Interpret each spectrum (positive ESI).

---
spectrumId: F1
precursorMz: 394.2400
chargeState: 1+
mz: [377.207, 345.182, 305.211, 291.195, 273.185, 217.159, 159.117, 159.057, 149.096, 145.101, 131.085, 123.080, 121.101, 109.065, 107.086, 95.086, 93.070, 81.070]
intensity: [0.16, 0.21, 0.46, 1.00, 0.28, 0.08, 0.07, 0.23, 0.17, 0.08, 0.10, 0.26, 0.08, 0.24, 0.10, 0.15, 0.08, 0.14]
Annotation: Small ions: 159.117 C12H15+, 149.096 C10H13O+, 145.101 C11H13+, 131.085 C10H11+, 123.080 C8H11O+, 121.101 C9H13+, 109.065 C7H9O+, 107.086 C8H11+, 95.086 C7H11+, 93.070 C7H9+, 81.070 C6H9+. Tentative formulas, best first: C22H36NO3S+, score 0.11. Observed at 588 s.

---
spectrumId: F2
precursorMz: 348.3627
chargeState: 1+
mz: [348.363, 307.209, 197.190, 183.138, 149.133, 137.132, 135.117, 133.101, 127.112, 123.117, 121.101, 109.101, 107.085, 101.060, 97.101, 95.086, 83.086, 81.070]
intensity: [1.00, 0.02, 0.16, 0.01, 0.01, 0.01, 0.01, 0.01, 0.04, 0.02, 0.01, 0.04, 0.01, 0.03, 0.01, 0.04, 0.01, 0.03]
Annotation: Small ions: 137.132 C10H17+, 127.112 C8H15O+, 123.117 C9H15+, 109.101 C8H13+, 101.060 C5H9O2+, 97.101 C7H13+, 95.086 C7H11+, 83.086 C6H11+, 81.070 C6H9+. Observed at 631 s.

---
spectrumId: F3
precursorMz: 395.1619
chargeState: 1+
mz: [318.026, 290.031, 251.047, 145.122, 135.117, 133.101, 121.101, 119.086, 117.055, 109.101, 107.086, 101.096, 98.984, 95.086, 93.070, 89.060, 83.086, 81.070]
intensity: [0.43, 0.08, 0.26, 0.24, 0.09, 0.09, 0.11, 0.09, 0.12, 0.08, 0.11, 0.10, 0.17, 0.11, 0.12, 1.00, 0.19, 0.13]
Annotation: Likely formula C20H27O6P ([M+H]+, ion C20H28O6P+). This scan alone may not settle the call. Observed at 615 s.
Chance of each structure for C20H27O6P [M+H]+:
  0.16 CCCCOCCOCCOP(=O)(Oc1ccccc1)Oc1ccccc1 (in silico)
  0.84 other
Peak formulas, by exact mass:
  81.070 C6H9+
  83.086 C6H11+
  89.060 C4H9O2+
  93.070 C7H9+
  95.086 C7H11+
  98.984 H4O4P+
  101.096 C6H13O+
  107.086 C8H11+
  109.101 C8H13+
  117.055 C5H9O3+
  119.086 C9H11+
  121.101 C9H13+
  133.101 C10H13+
  135.117 C10H15+
  145.122 C8H17O2+
  251.047 C12H12O4P+

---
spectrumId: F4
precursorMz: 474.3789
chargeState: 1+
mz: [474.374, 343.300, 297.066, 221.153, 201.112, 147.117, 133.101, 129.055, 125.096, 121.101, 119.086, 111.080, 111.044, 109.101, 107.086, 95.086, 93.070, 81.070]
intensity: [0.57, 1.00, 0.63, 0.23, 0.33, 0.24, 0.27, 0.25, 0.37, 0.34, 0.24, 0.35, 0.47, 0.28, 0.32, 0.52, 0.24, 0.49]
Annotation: Small ions: 147.117 C11H15+, 133.101 C10H13+, 129.055 C6H9O3+, 125.096 C8H13O+, 121.101 C9H13+, 119.086 C9H11+, 111.080 C7H11O+, 111.044 C6H7O2+, 109.101 C8H13+, 107.086 C8H11+, 95.086 C7H11+, 93.070 C7H9+, 81.070 C6H9+. Observed at 606 s.

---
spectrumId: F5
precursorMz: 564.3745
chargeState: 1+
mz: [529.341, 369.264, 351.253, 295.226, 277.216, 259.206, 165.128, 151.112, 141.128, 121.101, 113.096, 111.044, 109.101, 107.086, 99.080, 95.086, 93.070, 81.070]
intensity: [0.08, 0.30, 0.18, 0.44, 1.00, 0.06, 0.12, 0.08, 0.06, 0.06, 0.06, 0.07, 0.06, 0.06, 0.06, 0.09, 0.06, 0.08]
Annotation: Likely formula C28H50O10 ([M+NH4]+, ion C28H54NO10+). Observed at 583 s.
Peak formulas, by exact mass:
  81.070 C6H9+
  93.070 C7H9+
  95.086 C7H11+
  99.080 C6H11O+
  107.086 C8H11+
  109.101 C8H13+
  111.044 C6H7O2+
  113.096 C7H13O+
  121.101 C9H13+
  141.128 C9H17O+
  151.112 C10H15O+
  165.128 C11H17O+
  259.206 C18H27O+
  277.216 C18H29O2+
  295.226 C18H31O3+
  369.264 C21H37O5+

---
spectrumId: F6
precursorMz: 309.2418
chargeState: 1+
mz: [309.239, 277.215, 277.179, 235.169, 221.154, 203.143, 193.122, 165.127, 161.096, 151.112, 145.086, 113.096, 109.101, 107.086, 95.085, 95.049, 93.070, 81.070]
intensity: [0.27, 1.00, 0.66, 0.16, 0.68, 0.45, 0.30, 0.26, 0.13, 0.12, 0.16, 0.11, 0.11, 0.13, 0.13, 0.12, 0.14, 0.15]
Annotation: Ion formula probably C19H33O3+. Observed at 632 s.
Peak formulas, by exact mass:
  81.070 C6H9+
  93.070 C7H9+
  95.049 C6H7O+
  95.085 C7H11+
  107.086 C8H11+
  109.101 C8H13+
  113.096 C7H13O+
  145.086 C7H13O3+
  151.112 C10H15O+
  161.096 C11H13O+
  165.127 C11H17O+
  193.122 C12H17O2+
  221.154 C14H21O2+ (loss of C5H12O)
  235.169 C15H23O2+ (loss of C4H10O)
  309.239 precursor

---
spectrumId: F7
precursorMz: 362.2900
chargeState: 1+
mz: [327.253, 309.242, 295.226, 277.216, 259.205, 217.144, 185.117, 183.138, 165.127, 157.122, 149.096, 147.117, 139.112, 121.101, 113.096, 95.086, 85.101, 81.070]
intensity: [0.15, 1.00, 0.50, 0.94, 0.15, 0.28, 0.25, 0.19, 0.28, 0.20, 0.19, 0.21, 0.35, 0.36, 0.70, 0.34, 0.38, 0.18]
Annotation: Mass differences fit H2O + NH3 to 327.253. Tentative formulas, best first: C19H40NO5+, score 0.88. Under C19H40NO5+: assigned ions: 327.253 C19H35O4+, 309.242 C19H33O3+, 295.226 C18H31O3+, 277.216 C18H29O2+, 259.205 C18H27O+, 217.144 C11H21O4+, 185.117 C10H17O3+, 183.138 C11H19O2+, 165.127 C11H17O+, 157.122 C9H17O2+, 149.096 C10H13O+, 147.117 C11H15+, 139.112 C9H15O+, 121.101 C9H13+, 113.096 C7H13O+, 95.086 C7H11+, 85.101 C6H13+, 81.070 C6H9+. Observed at 605 s.

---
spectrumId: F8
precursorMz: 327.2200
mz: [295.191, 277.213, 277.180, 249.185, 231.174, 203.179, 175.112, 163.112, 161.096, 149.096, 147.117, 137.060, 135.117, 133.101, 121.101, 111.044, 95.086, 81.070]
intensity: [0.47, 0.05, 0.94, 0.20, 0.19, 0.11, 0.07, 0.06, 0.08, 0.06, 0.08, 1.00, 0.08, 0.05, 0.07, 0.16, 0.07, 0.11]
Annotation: Small ions: 163.112 C11H15O+, 149.096 C10H13O+, 147.117 C11H15+, 135.117 C10H15+, 133.101 C10H13+, 121.101 C9H13+, 111.044 C6H7O2+, 95.086 C7H11+, 81.070 C6H9+. Observed at 601 s.

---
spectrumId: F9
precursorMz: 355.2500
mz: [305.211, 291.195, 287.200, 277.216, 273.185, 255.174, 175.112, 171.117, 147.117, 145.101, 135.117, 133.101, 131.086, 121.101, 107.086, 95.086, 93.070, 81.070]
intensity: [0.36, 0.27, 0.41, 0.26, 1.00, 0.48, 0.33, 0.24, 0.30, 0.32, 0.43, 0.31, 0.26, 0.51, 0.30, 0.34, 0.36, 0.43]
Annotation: Small ions: 147.117 C11H15+, 145.101 C11H13+, 135.117 C10H15+, 133.101 C10H13+, 131.086 C10H11+, 121.101 C9H13+, 107.086 C8H11+, 95.086 C7H11+, 93.070 C7H9+, 81.070 C6H9+. Tentative formulas, best first: C19H36N2O2P+, score 0.09. Observed at 635 s.

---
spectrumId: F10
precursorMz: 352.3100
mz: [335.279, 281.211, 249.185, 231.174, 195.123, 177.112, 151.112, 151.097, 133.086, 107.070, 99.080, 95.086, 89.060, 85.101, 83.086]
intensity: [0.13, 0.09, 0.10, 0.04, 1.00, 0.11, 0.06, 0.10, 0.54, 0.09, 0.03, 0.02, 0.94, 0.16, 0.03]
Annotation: Small ions: 151.112 C10H15O+, 151.097 C6H15O4+, 133.086 C6H13O3+, 107.070 C4H11O3+, 89.060 C4H9O2+, 85.101 C6H13+. Observed at 620 s.

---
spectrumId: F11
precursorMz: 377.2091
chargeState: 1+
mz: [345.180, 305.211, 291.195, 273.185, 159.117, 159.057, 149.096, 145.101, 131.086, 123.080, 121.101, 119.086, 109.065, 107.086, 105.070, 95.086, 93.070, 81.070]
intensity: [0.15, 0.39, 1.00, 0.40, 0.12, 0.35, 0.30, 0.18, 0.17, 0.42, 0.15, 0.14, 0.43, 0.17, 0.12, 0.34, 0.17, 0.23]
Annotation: Ion formula probably C20H34KO4+. Observed at 588 s.
Peak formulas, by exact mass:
  81.070 C6H9+
  93.070 C7H9+
  95.086 C7H11+
  105.070 C8H9+
  107.086 C8H11+
  109.065 C7H9O+
  119.086 C9H11+
  121.101 C9H13+
  123.080 C8H11O+
  131.086 C10H11+
  145.101 C11H13+
  149.096 C10H13O+
  159.057 C9H12K+
  159.117 C12H15+
  273.185 C18H25O2+
  291.195 C18H27O3+ (loss of C2H7KO)
  305.211 C19H29O3+ (loss of CH5KO)

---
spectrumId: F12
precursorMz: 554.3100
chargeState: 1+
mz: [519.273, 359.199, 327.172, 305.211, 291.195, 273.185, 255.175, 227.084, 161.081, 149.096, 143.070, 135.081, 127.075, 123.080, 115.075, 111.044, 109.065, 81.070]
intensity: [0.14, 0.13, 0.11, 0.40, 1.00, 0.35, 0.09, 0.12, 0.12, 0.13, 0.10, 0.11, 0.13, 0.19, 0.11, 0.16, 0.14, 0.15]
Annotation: Ion formula probably C26H49ClNO9+. Observed at 596 s.
Peak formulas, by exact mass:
  81.070 C6H9+
  109.065 C7H9O+
  111.044 C6H7O2+
  115.075 C6H11O2+
  123.080 C8H11O+
  127.075 C7H11O2+
  135.081 C9H11O+
  143.070 C7H11O3+
  149.096 C10H13O+
  161.081 C7H13O4+
  227.084 C12H16ClO2+
  255.175 C18H23O+
  273.185 C18H25O2+
  291.195 C18H27O3+
  359.199 C19H32ClO4+
  519.273 C26H44ClO8+ (loss of H2O + NH3)

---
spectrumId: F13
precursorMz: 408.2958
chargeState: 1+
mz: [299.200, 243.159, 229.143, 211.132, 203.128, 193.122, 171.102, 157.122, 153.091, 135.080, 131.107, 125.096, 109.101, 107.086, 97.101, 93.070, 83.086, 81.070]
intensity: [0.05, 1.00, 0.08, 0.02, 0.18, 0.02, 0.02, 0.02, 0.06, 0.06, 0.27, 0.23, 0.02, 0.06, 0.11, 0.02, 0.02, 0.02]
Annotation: Small ions: 153.091 C9H13O2+, 135.080 C9H11O+, 131.107 C7H15O2+, 125.096 C8H13O+, 107.086 C8H11+, 97.101 C7H13+. Tentative formulas, best first: C20H42NO7+, score 0.18. Observed at 613 s.

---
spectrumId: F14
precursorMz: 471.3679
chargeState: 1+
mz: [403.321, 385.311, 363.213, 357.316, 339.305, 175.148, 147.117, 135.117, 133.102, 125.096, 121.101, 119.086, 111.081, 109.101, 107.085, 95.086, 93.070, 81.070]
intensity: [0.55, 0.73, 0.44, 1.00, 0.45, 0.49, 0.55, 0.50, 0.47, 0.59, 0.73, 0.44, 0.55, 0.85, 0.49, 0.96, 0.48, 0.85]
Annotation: Likely formula C27H50O6 ([M+H]+, ion C27H51O6+). Observed at 587 s.
Peak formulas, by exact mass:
  81.070 C6H9+
  93.070 C7H9+
  95.086 C7H11+
  107.085 C8H11+
  109.101 C8H13+
  111.081 C7H11O+
  119.086 C9H11+
  121.101 C9H13+
  125.096 C8H13O+
  133.102 C10H13+
  135.117 C10H15+
  147.117 C11H15+
  175.148 C13H19+
  339.305 C25H39+
  357.316 C25H41O+
  385.311 C26H41O2+ (loss of CH10O4)
  403.321 C26H43O3+ (loss of CH8O3)

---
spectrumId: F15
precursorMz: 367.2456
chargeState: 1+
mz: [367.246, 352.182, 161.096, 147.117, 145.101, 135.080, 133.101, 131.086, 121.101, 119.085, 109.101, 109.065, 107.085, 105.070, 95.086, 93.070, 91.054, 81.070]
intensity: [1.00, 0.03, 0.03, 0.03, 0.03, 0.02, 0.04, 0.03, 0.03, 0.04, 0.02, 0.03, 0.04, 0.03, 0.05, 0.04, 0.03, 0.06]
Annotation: A weak lead: FA 18:1;O3 methyl ester, C19H36O5, [M+Na]+. Another ion of the same compound would help confirm this. Observed at 595 s.
Peak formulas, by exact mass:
  81.070 C6H9+
  91.054 C7H7+
  93.070 C7H9+
  95.086 C7H11+
  105.070 C8H9+
  107.085 C8H11+
  109.065 C7H9O+
  109.101 C8H13+
  119.085 C9H11+
  121.101 C9H13+
  131.086 C10H11+
  133.101 C10H13+
  135.080 C9H11O+
  145.101 C11H13+
  147.117 C11H15+
  161.096 C11H13O+
  367.246 precursor

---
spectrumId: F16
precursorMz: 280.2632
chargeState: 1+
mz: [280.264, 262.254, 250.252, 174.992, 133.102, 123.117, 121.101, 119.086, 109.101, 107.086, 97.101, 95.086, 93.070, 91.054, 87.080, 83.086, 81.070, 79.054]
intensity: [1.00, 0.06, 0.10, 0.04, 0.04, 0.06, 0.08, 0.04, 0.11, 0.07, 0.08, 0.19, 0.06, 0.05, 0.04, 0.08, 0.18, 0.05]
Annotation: A weak lead: SPB 18:2;O2, C18H35NO2, [M+H-H2O]+. Observed at 579 s.
Peak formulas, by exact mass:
  79.054 C6H7+
  81.070 C6H9+
  83.086 C6H11+
  87.080 C5H11O+
  91.054 C7H7+
  93.070 C7H9+
  95.086 C7H11+
  97.101 C7H13+
  107.086 C8H11+
  109.101 C8H13+
  119.086 C9H11+
  121.101 C9H13+
  123.117 C9H15+
  133.102 C10H13+
  250.252 C17H32N+ (loss of CH2O)
  280.264 precursor

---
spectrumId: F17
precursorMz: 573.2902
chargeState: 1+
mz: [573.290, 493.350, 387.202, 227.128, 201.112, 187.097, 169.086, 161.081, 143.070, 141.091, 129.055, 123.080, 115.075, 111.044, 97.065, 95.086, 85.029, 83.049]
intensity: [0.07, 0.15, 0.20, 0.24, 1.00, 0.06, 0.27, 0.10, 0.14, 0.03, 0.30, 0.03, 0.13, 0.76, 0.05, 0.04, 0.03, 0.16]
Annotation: Tentative formulas, best first: C28H45O12+, score 0.83. Under C28H45O12+: fragment formulas: 387.202 C19H31O8+, 227.128 C12H19O4+, 201.112 C10H17O4+, 187.097 C9H15O4+, 169.086 C9H13O3+, 161.081 C7H13O4+, 143.070 C7H11O3+, 129.055 C6H9O3+, 115.075 C6H11O2+, 111.044 C6H7O2+, 97.065 C6H9O+, 83.049 C5H7O+. Observed at 578 s.

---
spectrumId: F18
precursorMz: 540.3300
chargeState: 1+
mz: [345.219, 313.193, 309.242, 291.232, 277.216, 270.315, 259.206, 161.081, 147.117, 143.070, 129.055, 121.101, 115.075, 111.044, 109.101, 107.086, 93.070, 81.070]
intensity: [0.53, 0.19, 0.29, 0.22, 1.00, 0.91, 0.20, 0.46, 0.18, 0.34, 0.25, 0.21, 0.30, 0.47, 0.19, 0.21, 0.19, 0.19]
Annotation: Tentative formulas, best first: C25H51NO9P+, score 0.81; C30H47NNaO6+, score 0.09. Top candidate: [M+H]+ of C25H50NO9P. Under C25H51NO9P+: assigned ions: 345.219 C18H34O4P+, 309.242 C19H33O3+, 291.232 C19H31O2+, 277.216 C18H29O2+, 270.315 C18H40N+, 259.206 C18H27O+, 161.081 C7H13O4+, 147.117 C11H15+, 143.070 C7H11O3+, 129.055 C6H9O3+, 121.101 C9H13+, 115.075 C6H11O2+, 111.044 C6H7O2+, 109.101 C8H13+, 107.086 C8H11+, 93.070 C7H9+, 81.070 C6H9+. Observed at 627 s.

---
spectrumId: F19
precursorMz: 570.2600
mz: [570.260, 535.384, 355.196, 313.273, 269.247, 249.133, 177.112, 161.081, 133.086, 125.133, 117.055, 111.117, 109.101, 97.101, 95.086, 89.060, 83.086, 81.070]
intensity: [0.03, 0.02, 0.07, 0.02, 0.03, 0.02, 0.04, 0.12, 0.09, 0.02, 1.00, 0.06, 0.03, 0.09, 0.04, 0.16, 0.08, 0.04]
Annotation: Likely formula C26H42O12 ([M+Na]+, ion C26H42NaO12+). What was isolated is the M+1 isotope of that ion. Observed at 601 s.

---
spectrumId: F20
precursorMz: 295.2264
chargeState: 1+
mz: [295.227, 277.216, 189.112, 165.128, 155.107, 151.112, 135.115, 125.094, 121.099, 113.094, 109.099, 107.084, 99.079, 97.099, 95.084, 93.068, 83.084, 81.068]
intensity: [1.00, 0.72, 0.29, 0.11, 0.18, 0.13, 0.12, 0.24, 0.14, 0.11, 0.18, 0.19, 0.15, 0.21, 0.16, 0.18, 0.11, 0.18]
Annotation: Composition C18H31O3+; not identified further. This scan alone may not settle the call. Observed at 605 s.

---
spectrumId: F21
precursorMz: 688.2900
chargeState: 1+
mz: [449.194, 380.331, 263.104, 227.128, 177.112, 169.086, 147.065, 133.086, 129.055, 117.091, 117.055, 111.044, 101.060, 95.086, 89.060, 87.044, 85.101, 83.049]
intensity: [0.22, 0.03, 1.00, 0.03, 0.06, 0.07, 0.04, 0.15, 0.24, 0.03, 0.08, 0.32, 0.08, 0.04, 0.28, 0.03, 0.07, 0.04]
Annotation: Small ions: 169.086 C9H13O3+, 133.086 C6H13O3+, 129.055 C6H9O3+, 117.055 C5H9O3+, 111.044 C6H7O2+, 101.060 C5H9O2+, 89.060 C4H9O2+, 85.101 C6H13+. Observed at 635 s.

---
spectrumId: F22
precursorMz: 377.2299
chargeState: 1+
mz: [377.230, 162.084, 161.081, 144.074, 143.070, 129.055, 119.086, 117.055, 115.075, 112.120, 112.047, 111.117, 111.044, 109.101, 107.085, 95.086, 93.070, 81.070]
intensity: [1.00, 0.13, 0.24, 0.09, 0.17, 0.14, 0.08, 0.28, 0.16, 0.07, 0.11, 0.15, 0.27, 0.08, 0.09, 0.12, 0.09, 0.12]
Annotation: Likely formula C20H34O5 ([M+Na]+, ion C20H34NaO5+). Observed at 636 s.
Peak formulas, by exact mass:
  81.070 C6H9+
  93.070 C7H9+
  95.086 C7H11+
  107.085 C8H11+
  109.101 C8H13+
  111.044 C6H7O2+
  111.117 C8H15+
  115.075 C6H11O2+
  117.055 C5H9O3+
  119.086 C9H11+
  129.055 C6H9O3+
  143.070 C7H11O3+
  161.081 C7H13O4+
  377.230 precursor

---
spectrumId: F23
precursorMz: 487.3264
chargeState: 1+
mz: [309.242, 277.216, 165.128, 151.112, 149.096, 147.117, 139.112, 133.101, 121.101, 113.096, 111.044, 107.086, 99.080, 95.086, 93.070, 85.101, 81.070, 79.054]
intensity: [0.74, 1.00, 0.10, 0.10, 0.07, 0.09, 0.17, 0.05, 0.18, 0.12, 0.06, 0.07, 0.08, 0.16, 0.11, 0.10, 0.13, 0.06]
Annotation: Likely formula C26H46O8 ([M+H]+, ion C26H47O8+). Another ion of the same compound would help confirm this. Observed at 623 s.
Peak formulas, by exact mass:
  79.054 C6H7+
  81.070 C6H9+
  85.101 C6H13+
  93.070 C7H9+
  95.086 C7H11+
  99.080 C6H11O+
  107.086 C8H11+
  111.044 C6H7O2+
  113.096 C7H13O+
  121.101 C9H13+
  133.101 C10H13+
  139.112 C9H15O+
  147.117 C11H15+
  149.096 C10H13O+
  151.112 C10H15O+
  165.128 C11H17O+
  277.216 C18H29O2+
  309.242 C19H33O3+

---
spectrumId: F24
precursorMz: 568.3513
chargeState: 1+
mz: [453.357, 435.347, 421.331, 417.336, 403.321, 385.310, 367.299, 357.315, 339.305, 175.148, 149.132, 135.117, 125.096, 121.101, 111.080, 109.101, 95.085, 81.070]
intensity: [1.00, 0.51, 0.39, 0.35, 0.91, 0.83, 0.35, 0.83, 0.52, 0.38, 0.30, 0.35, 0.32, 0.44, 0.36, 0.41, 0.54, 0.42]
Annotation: Small ions: 149.132 C11H17+, 135.117 C10H15+, 125.096 C8H13O+, 121.101 C9H13+, 111.080 C7H11O+, 109.101 C8H13+, 95.085 C7H11+, 81.070 C6H9+. Observed at 578 s.

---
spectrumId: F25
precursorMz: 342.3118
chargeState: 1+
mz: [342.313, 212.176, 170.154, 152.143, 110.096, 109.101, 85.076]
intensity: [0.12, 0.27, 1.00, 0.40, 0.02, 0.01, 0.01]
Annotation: Likely formula C19H39N3O2 ([M+H]+, ion C19H40N3O2+). Likely class: Fatty Acyls. Observed at 587 s.
Chance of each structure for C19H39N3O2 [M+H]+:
  0.10 CCCCCCCCOC(=O)CCCCCCCCCN=C(N)N (in silico)
  0.90 other
Peak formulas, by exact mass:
  152.143 C10H18N+
  170.154 C10H20NO+
  212.176 C11H22N3O+
  342.313 precursor

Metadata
Source given for the study: environmental samples
Mass spectrometer: Q Exactive
Extract: solid-phase extraction (PPL)
Setting: coral reef, Moorea
Material: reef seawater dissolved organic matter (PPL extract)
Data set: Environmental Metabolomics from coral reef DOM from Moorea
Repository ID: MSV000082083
